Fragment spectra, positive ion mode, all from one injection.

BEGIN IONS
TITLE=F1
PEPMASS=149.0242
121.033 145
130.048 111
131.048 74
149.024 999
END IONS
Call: Ion formula probably C8H5O3+. This scan alone may not settle the call. Retention time: 281 s.

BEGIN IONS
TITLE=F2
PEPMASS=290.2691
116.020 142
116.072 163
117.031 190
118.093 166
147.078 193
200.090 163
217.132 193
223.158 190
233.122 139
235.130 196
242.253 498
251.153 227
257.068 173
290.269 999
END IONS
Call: Unassigned. Retention time: 286 s.

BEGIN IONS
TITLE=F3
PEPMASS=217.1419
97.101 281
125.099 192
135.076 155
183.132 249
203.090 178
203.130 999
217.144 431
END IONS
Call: By mass alone: 97.101 C7H13+. Candidate ion formulas, none certain: C11H21O4+ (score 0.33, explains 47%). Retention time: 291 s.

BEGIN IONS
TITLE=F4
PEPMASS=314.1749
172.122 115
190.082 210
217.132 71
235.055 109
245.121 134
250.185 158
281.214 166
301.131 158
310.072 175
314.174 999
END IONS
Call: The ion is C17H25NNaO3+. Another ion of the same compound would help confirm this. Retention time: 303 s.

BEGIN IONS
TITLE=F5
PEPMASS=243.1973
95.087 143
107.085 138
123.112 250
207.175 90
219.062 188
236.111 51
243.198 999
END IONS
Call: Neutral losses: 2 H2O to 207.175. Ion formula probably C14H27O3+. This scan alone may not settle the call. Retention time: 310 s.

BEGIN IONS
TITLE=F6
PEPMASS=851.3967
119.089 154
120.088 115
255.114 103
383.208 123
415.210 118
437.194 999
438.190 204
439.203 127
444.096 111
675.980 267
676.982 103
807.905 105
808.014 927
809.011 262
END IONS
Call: Ion formula probably C48H60NaO12+. This scan alone may not settle the call. Retention time: 314 s.

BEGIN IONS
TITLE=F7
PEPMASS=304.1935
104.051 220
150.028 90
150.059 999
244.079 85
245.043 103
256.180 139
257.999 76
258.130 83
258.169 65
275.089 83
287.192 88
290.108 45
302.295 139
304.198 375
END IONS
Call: Tentatively 2-(decanoylamino)-4-methylsulfanylbutanoic acid, CCCCCCCCCC(=O)NC(CCSC)C(=O)O or a related isomer (C15H29NO3S, [M+H]+). Estimated probability 0.51. Retention time: 322 s.

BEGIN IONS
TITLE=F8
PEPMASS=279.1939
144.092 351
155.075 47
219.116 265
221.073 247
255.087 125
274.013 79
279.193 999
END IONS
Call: Ion formula probably C15H28NaO3+. Another ion of the same compound would help confirm this. Retention time: 331 s.

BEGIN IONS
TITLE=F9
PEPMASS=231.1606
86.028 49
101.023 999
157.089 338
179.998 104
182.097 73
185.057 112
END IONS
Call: Tentatively Dibutyl succinate, CCCCOC(=O)CCC(=O)OCCCC (C12H22O4, [M+H]+). This scan alone may not settle the call. Estimated probability 0.68. Retention time: 341 s.
Chance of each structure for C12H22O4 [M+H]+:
Dibutyl succinate, CCCCOC(=O)CCC(=O)OCCCC 68%
Diisobutyl succinate, CC(C)COC(=O)CCC(=O)OCC(C)C 4%
other 28%

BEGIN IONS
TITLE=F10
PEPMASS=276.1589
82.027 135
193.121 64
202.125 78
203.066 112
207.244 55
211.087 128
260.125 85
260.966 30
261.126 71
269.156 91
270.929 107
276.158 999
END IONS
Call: Ion formula probably C16H22NO3+. Another ion of the same compound would help confirm this. Retention time: 341 s.

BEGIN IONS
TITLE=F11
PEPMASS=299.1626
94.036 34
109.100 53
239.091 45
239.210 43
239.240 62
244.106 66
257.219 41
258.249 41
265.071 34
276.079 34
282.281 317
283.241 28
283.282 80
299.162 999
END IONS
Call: The ion is C17H24NaO3+. Another ion of the same compound would help confirm this. Retention time: 345 s.

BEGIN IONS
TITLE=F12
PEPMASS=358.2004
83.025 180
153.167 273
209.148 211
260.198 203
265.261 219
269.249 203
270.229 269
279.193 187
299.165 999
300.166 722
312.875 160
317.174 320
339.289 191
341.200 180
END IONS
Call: Ion formula probably C19H29NNaO4+. Another ion of the same compound would help confirm this. Retention time: 367 s.

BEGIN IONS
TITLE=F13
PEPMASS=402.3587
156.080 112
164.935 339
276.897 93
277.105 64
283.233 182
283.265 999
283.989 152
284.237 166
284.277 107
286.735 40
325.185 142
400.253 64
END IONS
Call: Tentatively 2-hexadecanoyloxyethyl-bis(2-hydroxyethyl)-methylazanium, CCCCCCCCCCCCCCCC(=O)OCC[N+](C)(CCO)CCO or a related isomer (C23H48NO4, [M]+). This scan alone may not settle the call. Estimated probability 0.64. Retention time: 375 s.
Chance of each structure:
2-hexadecanoyloxyethyl-bis(2-hydroxyethyl)-methylazanium, CCCCCCCCCCCCCCCC(=O)OCC[N+](C)(CCO)CCO as [M]+ 64%
2-[2-[2-(methylamino)ethoxy]ethoxy]ethyl hexadecanoate, CCCCCCCCCCCCCCCC(=O)OCCOCCOCCNC as [M+H]+ 3%
other 33%

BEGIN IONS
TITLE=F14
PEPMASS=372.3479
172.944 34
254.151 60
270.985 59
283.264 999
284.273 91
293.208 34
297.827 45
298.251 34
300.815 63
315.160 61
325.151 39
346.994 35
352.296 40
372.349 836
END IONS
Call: Candidate ion formulas, none certain: C22H46NO3+ (score 0.31, explains 40%). Retention time: 387 s.

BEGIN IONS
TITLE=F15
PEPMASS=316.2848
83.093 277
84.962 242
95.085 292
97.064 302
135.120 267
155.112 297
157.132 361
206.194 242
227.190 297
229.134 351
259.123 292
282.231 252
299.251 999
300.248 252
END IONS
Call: No confident match or formula. Retention time: 404 s.

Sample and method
Sample origin: Staphylococcus hominis
Instrument: maXis
This injection: medium: Tryptic Soy Broth; setting: healthy human skin isolate; material: bacterial culture supernatant extract; extract: methanol
Data set: Staphylococcus healthy skin isolates
